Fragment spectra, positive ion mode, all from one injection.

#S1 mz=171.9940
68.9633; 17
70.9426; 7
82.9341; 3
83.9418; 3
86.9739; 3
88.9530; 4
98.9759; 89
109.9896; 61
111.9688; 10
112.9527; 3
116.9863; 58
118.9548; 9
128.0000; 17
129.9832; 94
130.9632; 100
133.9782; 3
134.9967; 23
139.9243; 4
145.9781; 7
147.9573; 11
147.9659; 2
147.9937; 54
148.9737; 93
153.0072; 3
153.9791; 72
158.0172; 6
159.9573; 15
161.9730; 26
Reads as inorganic or metal-containing ion. (p = 0.65). tR 1270 s.

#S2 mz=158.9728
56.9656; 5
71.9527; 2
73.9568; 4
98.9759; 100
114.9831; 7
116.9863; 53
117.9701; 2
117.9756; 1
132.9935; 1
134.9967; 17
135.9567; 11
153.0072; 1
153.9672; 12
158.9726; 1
Reads as inorganic or metal-containing ion. (p = 0.80). tR 1271 s.

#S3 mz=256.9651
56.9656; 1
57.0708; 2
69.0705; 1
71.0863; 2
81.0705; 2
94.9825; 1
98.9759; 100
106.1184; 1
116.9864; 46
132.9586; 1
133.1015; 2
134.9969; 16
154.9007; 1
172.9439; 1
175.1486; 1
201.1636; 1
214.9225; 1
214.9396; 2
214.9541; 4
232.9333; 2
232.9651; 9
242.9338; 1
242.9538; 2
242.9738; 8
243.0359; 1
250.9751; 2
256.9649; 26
Reads as inorganic or metal-containing ion. (p = 0.80). tR 1271 s.

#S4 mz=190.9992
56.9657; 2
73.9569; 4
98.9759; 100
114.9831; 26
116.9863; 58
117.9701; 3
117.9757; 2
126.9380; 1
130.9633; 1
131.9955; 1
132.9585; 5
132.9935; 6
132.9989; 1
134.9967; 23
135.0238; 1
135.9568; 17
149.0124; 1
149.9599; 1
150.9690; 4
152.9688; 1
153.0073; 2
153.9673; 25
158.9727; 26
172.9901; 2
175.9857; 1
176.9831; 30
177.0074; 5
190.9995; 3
Reads as inorganic or metal-containing ion. (p = 0.80). tR 1271 s.

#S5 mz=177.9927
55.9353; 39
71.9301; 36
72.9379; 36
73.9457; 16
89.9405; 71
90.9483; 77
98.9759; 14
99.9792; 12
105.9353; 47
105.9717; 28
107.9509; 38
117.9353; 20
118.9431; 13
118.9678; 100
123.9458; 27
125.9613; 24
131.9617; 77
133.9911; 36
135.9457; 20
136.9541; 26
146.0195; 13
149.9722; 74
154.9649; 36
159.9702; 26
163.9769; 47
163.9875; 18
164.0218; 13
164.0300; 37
Reads as inorganic or metal-containing ion. (p = 0.80). tR 1271 s.

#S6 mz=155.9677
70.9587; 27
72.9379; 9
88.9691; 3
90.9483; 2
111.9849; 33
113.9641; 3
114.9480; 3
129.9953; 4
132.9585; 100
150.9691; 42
Reads as inorganic or metal-containing ion. (p = 0.80). tR 1272 s.

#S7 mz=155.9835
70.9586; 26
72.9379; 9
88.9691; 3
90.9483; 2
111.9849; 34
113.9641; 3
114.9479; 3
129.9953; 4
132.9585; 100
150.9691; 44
Reads as inorganic or metal-containing ion. (p = 0.80). tR 1272 s.

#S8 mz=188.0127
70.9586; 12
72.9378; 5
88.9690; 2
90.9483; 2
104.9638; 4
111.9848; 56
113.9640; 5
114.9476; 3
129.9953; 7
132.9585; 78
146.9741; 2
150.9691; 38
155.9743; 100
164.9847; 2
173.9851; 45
Reads as inorganic or metal-containing ion. (p = 0.80). tR 1273 s.

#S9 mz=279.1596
57.0043; 2
57.0707; 31 C4H9+
68.9643; 3
71.0863; 17 C5H11+
79.0550; 20 C6H7+
81.0707; 3
98.9759; 12
104.9928; 13
128.1660; 3
149.0236; 100 C8H5O3+
167.0341; 40 C8H7O4+
201.0469; 14
219.0571; 33
221.2191; 3
222.8991; 4
232.9641; 3
236.9433; 3
240.9098; 4
250.1677; 3
252.9586; 4
254.9550; 12
260.9587; 3
264.9099; 12
264.9794; 6
279.1594; 18 C16H23O4+ (precursor)
Likely formula C16H22O4 ([M+H]+, ion C16H23O4+). Likely class: Benzene and substituted derivatives. (p = 0.86). tR 1274 s.
Possible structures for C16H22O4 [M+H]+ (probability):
Octyl hydrogen phthalate, CCCCCCCCOC(=O)c1ccccc1C(=O)O 22%
Diisobutyl phthalate, CC(C)COC(=O)c1ccccc1C(=O)OCC(C)C 11%
2-Methyl butyl propyl phthalate, CCCOC(=O)c1ccccc1C(=O)OCC(C)CC 5%
di-sec-butyl phthalate, CCC(C)OC(=O)c1ccccc1C(=O)OC(C)CC 4%
other 58%

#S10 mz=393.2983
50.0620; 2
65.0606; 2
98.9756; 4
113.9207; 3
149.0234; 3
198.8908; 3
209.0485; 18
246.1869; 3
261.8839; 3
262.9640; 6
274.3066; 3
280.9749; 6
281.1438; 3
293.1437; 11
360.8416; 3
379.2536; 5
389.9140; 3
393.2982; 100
The ion is C22H42NaO4+. This ion alone may not settle the call. tR 1274 s.

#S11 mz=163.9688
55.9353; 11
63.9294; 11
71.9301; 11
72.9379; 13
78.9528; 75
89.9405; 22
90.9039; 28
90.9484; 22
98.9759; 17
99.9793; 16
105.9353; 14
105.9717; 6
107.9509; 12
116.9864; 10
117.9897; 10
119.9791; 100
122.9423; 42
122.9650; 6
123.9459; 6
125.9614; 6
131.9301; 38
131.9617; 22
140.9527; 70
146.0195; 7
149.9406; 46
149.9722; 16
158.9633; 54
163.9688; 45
Reads as inorganic or metal-containing ion. (p = 0.80). tR 1274 s.

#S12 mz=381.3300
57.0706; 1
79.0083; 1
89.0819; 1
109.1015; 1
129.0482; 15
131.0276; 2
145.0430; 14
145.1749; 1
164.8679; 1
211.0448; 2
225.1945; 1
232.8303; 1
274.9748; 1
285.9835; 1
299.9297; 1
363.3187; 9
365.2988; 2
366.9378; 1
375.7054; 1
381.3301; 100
Low-mass fragments fit 109.1015 C8H13+, 57.0706 C4H9+. tR 1275 s.

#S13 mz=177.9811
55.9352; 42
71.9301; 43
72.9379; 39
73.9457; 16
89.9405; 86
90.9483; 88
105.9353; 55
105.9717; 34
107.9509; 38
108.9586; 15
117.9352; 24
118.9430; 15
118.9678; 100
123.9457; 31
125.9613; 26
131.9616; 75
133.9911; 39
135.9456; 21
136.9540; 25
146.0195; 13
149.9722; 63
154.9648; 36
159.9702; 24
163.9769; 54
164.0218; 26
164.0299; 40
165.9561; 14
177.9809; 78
Reads as inorganic or metal-containing ion. (p = 0.80). tR 1275 s.

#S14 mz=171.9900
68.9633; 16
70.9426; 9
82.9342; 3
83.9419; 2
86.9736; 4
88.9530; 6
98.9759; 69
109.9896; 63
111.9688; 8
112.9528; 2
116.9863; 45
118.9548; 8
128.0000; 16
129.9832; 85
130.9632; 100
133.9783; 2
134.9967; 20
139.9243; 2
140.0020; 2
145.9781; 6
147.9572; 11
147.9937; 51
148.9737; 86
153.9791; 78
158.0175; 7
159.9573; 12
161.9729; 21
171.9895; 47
Reads as inorganic or metal-containing ion. (p = 0.80). tR 1275 s.

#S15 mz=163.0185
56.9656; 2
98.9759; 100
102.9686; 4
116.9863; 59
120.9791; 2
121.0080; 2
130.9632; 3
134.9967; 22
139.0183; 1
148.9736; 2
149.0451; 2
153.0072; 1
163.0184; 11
Probably not a sample metabolite as such: calcium adduct ion, CaC6H7N2O+. (p = 0.57). tR 1276 s.

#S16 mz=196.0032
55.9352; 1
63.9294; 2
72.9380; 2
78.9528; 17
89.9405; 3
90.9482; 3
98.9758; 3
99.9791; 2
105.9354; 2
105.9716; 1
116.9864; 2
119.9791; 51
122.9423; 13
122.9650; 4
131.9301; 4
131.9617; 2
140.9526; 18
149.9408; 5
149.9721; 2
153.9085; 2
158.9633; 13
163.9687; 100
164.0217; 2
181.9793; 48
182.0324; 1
Reads as inorganic or metal-containing ion. (p = 0.65). tR 1276 s.

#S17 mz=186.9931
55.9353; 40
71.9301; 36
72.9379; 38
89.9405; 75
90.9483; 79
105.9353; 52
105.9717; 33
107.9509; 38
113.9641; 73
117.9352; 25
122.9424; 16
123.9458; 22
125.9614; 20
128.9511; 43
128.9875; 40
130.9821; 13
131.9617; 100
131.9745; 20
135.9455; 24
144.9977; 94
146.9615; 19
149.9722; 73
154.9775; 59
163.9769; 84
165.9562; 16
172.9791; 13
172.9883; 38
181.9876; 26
Reads as inorganic or metal-containing ion. (p = 0.80). tR 1276 s.

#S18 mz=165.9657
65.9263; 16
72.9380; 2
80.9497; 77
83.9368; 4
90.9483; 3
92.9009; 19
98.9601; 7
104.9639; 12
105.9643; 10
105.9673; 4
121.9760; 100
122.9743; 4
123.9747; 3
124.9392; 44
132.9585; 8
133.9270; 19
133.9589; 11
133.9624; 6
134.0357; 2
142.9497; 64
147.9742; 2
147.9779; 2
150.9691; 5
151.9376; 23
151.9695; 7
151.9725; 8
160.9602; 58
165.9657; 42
Reads as inorganic or metal-containing ion. (p = 0.80). tR 1277 s.

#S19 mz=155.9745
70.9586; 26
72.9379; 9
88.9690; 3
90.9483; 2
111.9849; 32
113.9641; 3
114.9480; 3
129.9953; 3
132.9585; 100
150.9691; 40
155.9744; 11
Reads as inorganic or metal-containing ion. (p = 0.80). tR 1277 s.

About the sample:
Acquired on: Q Exactive
Run type: blank
Data set: Tiny Earth JGI strains Batch 1
Accession: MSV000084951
